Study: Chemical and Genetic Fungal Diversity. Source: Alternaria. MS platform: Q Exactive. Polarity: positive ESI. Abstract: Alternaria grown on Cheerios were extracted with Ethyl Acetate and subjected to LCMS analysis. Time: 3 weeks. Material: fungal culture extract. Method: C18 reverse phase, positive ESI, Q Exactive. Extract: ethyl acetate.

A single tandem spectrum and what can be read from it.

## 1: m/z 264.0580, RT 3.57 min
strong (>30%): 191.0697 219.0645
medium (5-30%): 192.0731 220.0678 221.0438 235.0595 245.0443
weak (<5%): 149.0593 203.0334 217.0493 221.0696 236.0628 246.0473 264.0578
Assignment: Tentative composition C13H11O6+. What was isolated is the M+1 isotope of that ion. (p = 0.72)
